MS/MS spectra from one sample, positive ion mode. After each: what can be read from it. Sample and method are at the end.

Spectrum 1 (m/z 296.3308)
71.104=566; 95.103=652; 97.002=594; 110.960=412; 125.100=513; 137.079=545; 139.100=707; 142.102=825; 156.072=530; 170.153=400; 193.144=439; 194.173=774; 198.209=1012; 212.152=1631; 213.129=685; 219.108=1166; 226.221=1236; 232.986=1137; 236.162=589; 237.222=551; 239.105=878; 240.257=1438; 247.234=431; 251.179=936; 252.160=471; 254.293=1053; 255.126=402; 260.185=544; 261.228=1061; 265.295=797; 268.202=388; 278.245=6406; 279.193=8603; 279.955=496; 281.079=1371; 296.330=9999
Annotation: Ion formula probably C20H42N+. Another ion of the same compound would help confirm this. Much of the strong signal is not assigned to this ion. RT = 28.0 min

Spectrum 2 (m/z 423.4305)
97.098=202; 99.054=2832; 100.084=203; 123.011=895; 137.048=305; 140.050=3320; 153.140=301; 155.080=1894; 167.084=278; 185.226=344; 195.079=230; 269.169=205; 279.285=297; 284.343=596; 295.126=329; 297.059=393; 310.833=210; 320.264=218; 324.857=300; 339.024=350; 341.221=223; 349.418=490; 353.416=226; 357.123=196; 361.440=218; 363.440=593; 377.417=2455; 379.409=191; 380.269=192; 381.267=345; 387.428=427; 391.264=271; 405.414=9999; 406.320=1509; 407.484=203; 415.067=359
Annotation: Ion formula probably C27H55N2O+. A better scan would help confirm this. RT = 34.1 min

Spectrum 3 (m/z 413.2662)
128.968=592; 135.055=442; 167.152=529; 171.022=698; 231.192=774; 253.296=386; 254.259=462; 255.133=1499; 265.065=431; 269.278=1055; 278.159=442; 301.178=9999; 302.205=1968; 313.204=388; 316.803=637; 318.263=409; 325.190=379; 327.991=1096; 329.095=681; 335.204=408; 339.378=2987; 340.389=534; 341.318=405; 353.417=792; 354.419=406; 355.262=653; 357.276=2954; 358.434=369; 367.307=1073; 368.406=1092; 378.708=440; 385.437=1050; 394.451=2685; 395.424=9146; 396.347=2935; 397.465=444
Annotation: Ion formula probably C24H38NaO4+. RT = 36.2 min

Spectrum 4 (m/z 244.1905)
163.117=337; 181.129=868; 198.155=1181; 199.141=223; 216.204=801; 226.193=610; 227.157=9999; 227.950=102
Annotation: The ion is C13H26NO3+. A better scan would help confirm this. Much of the strong signal is not assigned to this ion. RT = 27.7 min

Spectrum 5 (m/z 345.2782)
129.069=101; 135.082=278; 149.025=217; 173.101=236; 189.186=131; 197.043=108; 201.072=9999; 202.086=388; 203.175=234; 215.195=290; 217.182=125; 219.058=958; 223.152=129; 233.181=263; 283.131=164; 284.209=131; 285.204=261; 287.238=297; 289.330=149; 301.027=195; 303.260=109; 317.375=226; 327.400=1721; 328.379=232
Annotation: The ion is C23H37O2+. A better scan would help confirm this. Much of the strong signal is not assigned to this ion. RT = 28.4 min

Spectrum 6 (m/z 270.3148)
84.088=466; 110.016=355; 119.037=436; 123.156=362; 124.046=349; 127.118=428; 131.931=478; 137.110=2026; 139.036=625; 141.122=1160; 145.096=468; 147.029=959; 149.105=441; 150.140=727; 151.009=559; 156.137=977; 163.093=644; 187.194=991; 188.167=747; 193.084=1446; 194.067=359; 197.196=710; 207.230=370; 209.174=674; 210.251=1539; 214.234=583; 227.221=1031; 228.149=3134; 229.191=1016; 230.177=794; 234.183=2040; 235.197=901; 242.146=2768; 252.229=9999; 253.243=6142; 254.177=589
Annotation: Ion formula probably C18H40N+. Much of the strong signal is not assigned to this ion. RT = 30.9 min

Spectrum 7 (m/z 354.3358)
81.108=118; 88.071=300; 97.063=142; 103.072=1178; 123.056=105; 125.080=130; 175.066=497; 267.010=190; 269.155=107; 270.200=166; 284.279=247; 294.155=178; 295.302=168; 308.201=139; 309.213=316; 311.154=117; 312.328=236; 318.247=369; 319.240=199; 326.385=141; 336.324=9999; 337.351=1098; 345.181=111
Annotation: The ion is C22H44NO2+. A better scan would help confirm this. RT = 28.9 min

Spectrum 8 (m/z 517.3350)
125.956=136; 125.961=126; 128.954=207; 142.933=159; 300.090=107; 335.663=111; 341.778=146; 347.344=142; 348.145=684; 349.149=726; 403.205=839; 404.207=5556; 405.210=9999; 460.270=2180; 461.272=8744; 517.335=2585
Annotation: Ion formula probably C31H48O4P+. The selected precursor is its M+2 isotope peak. RT = 31.5 min

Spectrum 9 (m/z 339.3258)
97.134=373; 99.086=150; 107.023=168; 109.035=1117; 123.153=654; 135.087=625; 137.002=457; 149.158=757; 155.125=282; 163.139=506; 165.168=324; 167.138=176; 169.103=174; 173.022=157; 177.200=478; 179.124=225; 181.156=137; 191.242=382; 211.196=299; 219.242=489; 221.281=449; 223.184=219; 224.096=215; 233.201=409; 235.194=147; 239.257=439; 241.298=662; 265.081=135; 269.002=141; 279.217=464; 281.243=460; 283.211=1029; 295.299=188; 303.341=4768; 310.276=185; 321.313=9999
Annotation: The ion is C22H43O2+. A better scan would help confirm this. RT = 32.1 min

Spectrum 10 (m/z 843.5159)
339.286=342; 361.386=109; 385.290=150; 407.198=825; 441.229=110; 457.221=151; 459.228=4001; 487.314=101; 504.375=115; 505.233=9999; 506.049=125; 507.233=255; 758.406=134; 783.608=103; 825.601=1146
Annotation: Ion formula probably C46H77NaO10P+. RT = 38.0 min

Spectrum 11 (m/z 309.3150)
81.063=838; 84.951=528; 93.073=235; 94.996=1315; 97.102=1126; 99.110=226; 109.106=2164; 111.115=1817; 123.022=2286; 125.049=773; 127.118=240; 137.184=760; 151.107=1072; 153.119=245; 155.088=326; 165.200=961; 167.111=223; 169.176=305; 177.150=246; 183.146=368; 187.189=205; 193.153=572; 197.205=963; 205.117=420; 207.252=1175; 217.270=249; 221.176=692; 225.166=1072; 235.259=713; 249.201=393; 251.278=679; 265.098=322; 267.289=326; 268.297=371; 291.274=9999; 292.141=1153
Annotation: The ion is C21H41O+. A better scan would help confirm this. Much of the strong signal is not assigned to this ion. RT = 28.5 min

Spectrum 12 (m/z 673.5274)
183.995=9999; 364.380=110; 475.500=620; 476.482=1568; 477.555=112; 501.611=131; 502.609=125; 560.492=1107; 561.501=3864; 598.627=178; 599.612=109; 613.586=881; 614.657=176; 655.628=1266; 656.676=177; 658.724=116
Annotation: The ion is C37H74N2O6P+. A better scan would help confirm this. RT = 37.8 min

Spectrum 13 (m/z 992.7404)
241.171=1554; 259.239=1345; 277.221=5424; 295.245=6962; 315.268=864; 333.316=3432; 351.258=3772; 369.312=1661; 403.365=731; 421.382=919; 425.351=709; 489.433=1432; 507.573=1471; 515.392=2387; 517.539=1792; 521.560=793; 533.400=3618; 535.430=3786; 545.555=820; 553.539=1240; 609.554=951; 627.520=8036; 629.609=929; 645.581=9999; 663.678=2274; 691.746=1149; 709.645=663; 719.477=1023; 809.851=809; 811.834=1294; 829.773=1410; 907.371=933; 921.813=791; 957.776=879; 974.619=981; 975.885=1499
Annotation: Ion formula probably C57H102NO12+. A better scan would help confirm this. RT = 35.2 min

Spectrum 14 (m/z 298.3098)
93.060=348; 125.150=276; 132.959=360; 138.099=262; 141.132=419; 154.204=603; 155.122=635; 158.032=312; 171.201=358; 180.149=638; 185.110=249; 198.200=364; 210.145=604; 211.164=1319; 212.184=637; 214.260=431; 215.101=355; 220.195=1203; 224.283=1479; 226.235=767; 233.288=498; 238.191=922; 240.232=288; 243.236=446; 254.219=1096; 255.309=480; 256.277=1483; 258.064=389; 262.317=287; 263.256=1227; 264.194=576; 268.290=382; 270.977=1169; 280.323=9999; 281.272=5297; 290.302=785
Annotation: Ion formula probably C19H40NO+. Much of the strong signal is not assigned to this ion. RT = 38.2 min

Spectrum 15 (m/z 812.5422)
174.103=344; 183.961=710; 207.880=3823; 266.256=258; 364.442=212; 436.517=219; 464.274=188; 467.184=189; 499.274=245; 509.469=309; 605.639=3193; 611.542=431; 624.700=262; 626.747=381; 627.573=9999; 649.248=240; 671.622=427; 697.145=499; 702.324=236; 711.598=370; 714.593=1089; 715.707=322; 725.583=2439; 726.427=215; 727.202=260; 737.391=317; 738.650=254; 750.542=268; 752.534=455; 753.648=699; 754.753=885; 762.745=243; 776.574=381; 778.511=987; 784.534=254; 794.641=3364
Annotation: Ion formula probably C44H79NO10P+. RT = 34.2 min

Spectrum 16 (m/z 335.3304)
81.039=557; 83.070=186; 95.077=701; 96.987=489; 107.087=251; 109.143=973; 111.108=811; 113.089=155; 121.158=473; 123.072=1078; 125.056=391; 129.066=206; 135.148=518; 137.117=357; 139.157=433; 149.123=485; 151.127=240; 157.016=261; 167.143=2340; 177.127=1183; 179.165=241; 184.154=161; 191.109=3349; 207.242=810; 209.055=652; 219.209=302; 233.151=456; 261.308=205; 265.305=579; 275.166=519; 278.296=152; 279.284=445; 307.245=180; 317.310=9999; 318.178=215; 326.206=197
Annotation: The ion is C23H43O+. A better scan would help confirm this. Much of the strong signal is not assigned to this ion. RT = 36.0 min

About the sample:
Species: Homo sapiens
Instrument: LTQ Orbitrap Velos
Method: lipidomics, positive mode
Material: Calu-3 2B4 cells
Treatment: MERS-CoV delta16 mutant infection
Time: 0 hours
Title: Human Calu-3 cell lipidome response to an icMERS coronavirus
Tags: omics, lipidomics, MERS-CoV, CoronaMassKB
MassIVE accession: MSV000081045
